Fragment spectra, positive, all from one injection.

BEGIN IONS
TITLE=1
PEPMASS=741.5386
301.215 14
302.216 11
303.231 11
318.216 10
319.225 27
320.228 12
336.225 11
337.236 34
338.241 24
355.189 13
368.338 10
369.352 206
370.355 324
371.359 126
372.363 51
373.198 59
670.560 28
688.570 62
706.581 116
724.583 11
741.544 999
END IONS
Best ion formula, uncertain: C47H74NaO5+. Another ion of the same compound would help confirm this. RT = 446 s

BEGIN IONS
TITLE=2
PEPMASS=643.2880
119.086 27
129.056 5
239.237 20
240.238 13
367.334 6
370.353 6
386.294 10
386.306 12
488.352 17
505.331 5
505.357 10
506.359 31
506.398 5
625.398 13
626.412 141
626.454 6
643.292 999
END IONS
Best ion formula, uncertain: C33H50NaO7P2+. Another ion of the same compound would help confirm this. RT = 278 s

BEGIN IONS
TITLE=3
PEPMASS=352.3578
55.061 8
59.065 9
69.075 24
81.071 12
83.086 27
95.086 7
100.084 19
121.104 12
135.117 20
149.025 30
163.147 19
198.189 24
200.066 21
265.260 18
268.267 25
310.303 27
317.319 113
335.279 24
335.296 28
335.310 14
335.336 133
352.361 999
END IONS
Fragments with one fitting formula: 135.117 C10H15+, 95.086 C7H11+, 83.086 C6H11+. No formula scored well. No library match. RT = 300 s

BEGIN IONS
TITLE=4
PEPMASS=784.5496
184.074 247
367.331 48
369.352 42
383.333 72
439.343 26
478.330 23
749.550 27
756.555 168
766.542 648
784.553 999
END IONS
Losses from the precursor: H2O to 766.542, CO to 756.555. No formula scored well. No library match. RT = 263 s

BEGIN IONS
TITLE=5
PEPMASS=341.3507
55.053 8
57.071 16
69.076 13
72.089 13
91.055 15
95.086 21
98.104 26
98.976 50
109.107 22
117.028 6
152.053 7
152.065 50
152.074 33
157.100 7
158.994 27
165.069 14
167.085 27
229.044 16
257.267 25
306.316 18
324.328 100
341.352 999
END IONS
Losses from the precursor: H2O + NH3 to 306.316. Fragments with one fitting formula: 95.086 C7H11+, 91.055 C7H7+, 57.071 C4H9+. No formula scored well. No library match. RT = 275 s

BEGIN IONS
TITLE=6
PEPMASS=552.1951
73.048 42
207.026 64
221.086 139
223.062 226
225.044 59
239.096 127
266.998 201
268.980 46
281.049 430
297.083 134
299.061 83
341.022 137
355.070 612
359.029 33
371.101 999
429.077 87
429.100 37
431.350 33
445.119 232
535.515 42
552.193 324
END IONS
No formula scored well. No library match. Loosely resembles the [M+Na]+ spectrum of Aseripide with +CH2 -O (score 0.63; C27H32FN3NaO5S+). RT = 327 s

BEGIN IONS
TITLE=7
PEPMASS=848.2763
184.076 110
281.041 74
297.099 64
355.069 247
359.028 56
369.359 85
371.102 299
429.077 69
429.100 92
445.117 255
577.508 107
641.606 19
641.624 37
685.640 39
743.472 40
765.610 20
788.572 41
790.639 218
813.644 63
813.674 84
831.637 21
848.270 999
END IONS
Likely siloxane background ion. A better scan would help confirm this. Estimated probability 0.90. RT = 477 s

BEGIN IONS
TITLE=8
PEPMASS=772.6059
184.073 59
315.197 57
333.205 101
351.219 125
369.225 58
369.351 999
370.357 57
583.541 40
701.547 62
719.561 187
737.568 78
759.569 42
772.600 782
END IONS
No formula scored well. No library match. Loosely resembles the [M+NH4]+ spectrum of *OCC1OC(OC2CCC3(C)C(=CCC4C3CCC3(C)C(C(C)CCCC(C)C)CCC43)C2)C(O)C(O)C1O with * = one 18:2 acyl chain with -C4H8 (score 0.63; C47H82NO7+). RT = 377 s

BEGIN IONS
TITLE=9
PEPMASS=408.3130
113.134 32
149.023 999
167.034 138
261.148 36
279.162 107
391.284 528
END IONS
C24H42NO4+; most likely C24H38O4 as [M+NH4]+. No structure assigned. Estimated probability 0.87. RT = 310 s.
Peaks: 149.023 C8H5O3+; 167.034 C8H7O4+; 279.162 C16H23O4+ loss of C8H19N; 391.284 C24H39O4+ loss of NH3
Ranked candidates for C24H38O4 [M+NH4]+: Bis(2-ethylhexyl) terephthalate, CCCCC(CC)COC(=O)c1ccc(C(=O)OCC(CC)CCCC)cc1 0.30; bis(2-ethylhexyl) benzene-1,3-dicarboxylate, CCCCC(CC)COC(=O)c1cccc(C(=O)OCC(CC)CCCC)c1 0.09; dioctyl benzene-1,4-dicarboxylate, CCCCCCCCOC(=O)c1ccc(C(=O)OCCCCCCCC)cc1 0.06; bis(6-methylheptyl) benzene-1,3-dicarboxylate, CC(C)CCCCCOC(=O)c1cccc(C(=O)OCCCCCC(C)C)c1 0.04; dioctyl benzene-1,3-dicarboxylate, CCCCCCCCOC(=O)c1cccc(C(=O)OCCCCCCCC)c1 0.04; none of these 0.47

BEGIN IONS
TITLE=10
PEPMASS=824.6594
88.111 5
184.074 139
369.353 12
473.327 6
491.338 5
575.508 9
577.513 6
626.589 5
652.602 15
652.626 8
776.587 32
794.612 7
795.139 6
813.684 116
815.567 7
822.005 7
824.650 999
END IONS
C48H91NO7P+; most likely C48H90NO7P as [M+H]+. No structure assigned. RT = 465 s

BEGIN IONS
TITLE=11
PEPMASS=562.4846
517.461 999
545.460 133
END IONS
Losses from the precursor: NH3 to 545.460. Candidate ion formulas, none certain: C35H64NO4+ 0.74. Top candidate: [M+NH4]+ of C35H60O4. Under C35H64NO4+: fragment formulas: 545.460 C35H61O4+, 517.461 C34H61O3+. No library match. RT = 450 s

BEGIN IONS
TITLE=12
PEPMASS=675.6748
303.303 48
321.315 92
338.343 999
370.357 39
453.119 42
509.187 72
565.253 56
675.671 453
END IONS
Likely the lipid FA 22:1 amide (C22H43NO, [2M+H]+). Another ion of the same compound would help confirm this. Estimated probability 0.75. RT = 281 s.
Peaks: 303.303 C17H39N2O2+; 321.315 C22H41O+; 338.343 C22H44NO+; 675.671 precursor

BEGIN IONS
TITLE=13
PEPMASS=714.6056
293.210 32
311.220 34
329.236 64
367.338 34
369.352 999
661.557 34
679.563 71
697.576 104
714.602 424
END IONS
Tentatively the lipid CE 18:2;O3 (C45H76O5, [M+NH4]+). Estimated probability 0.54. RT = 462 s.
Peaks: 369.352 C27H45+; 697.576 C45H77O5+ loss of NH3; 714.602 precursor

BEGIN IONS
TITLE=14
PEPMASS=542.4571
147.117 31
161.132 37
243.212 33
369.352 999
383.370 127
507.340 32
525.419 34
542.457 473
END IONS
Best ion formula, uncertain: C35H60NO3+. Estimated probability 0.73. RT = 443 s.
Peaks: 369.352 C27H45+ loss of C8H15NO3; 383.370 C28H47+ loss of C7H13NO3; 542.457 precursor

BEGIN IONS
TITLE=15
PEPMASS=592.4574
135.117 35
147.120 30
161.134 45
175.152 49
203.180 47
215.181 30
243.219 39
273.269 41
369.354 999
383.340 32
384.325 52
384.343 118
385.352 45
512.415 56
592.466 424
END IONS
Candidate ion formulas, none certain: C32H66NO6S+ 0.20. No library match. RT = 343 s

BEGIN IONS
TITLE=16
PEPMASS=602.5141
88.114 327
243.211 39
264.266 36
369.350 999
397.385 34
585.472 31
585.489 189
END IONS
Best ion formula, uncertain: C38H68NO4+. Estimated probability 0.76. RT = 444 s.
Peaks: 369.350 C27H45+; 585.489 C38H65O4+ loss of NH3

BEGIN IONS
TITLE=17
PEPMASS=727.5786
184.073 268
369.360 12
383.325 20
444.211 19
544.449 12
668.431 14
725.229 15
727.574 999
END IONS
C41H80N2O6P+; most likely C41H79N2O6P as [M+H]+. No structure assigned. Estimated probability 0.79. RT = 329 s.
Peaks: 184.073 C5H15NO4P+; 383.325 C22H43N2O3+; 544.449 C31H63NO4P+ loss of C10H17NO2; 727.574 precursor

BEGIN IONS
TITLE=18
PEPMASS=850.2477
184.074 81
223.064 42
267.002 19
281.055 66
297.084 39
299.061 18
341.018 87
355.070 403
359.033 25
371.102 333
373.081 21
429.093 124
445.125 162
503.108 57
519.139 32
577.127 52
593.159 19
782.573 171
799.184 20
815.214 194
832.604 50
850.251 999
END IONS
Likely siloxane background ion. Estimated probability 0.95. RT = 376 s

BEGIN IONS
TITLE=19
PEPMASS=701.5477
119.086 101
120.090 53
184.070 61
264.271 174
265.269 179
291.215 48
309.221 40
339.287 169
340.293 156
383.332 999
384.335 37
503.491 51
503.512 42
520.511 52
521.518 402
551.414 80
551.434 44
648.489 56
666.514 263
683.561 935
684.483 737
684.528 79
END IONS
Losses from the precursor: H2O + NH3 to 666.514. Fragments with one fitting formula: 119.086 C9H11+. No formula scored well. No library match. RT = 369 s

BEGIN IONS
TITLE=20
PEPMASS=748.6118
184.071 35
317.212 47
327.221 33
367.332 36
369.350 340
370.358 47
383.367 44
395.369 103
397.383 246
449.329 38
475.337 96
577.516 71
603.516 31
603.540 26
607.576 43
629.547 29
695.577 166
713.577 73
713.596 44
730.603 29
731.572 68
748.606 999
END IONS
Best ion formula, uncertain: C49H80NO4+. What was isolated is the M+2 isotope of that ion. Estimated probability 0.59. RT = 487 s

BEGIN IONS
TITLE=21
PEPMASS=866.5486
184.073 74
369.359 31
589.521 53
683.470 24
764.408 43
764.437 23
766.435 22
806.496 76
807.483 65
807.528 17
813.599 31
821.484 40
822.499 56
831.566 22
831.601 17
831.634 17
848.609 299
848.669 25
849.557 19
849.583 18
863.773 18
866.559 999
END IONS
Best ion formula, uncertain: C45H82NNaO11P+. Another ion of the same compound would help confirm this. RT = 340 s

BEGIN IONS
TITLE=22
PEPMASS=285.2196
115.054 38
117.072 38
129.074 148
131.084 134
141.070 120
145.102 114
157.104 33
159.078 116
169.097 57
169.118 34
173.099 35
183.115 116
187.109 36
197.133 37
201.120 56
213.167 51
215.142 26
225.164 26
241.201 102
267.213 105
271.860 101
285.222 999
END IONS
Composition C20H29O+; not identified further. A better scan would help confirm this. RT = 555 s

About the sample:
Study design: Plasma metabolomics of high and low capacity running rats fed ad libitum or calorie restricted (40%) for one year. Animals were sampled fed or fasted. The aim is to link caloric restriction effects to intrinsic oxidative capacity.
Method: reversed phase LC-QTOF
Run type: pooled QC
Title: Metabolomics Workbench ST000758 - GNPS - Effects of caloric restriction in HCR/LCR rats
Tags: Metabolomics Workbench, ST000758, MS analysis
